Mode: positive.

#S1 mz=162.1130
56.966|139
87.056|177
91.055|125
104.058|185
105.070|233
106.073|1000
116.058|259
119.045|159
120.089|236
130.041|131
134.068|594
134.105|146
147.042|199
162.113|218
Composition C7H16NO3+; not identified further. A better scan would help confirm this. Some main peaks are unassigned, so the spectrum may be mixed. tR 257 s.

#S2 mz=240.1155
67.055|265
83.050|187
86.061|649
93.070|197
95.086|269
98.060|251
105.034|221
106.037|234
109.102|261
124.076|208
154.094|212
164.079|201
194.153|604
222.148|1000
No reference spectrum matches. No formula scored well. Fragments with one fitting formula: 109.102 C8H13+, 95.086 C7H11+, 93.070 C7H9+, 86.061 C4H8NO+, 83.050 C5H7O+, 67.055 C5H7+. tR 257 s.

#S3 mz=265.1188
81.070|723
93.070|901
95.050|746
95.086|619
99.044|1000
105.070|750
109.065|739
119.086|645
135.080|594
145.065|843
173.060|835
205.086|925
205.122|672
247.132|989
Tentative composition C13H17N2O4+. (p = 0.60). tR 257 s.
Annotated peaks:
  m/z 205.086 C12H13O3+ (loss of CH4N2O)
  m/z 173.060 C11H9O2+ (loss of C2H8N2O2)
  m/z 145.065 C10H9O+ (loss of C3H8N2O3)
  m/z 135.080 C9H11O+ (loss of C4H6N2O3)
  m/z 119.086 C9H11+ (loss of C4H6N2O4)
  m/z 109.065 C7H9O+ (loss of C6H8N2O3)
  m/z 105.070 C8H9+ (loss of C5H8N2O4)
  m/z 99.044 C5H7O2+ (loss of C8H10N2O2)
  m/z 95.086 C7H11+ (loss of C6H6N2O4)
  m/z 95.050 C6H7O+ (loss of C7H10N2O3)
  m/z 93.070 C7H9+ (loss of C6H8N2O4)
  m/z 81.070 C6H9+ (loss of C7H8N2O4)

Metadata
Source given for the study: chemicals
Mass spectrometer: Q Exactive Plus
Study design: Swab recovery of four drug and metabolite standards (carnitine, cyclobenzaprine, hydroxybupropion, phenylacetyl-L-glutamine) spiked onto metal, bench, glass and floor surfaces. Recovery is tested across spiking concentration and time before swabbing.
Material: carnitine
Time: 45 min
Setting: Bench surface
Dose: 1 uM
Data set: Swabbing Project Massive Documents data
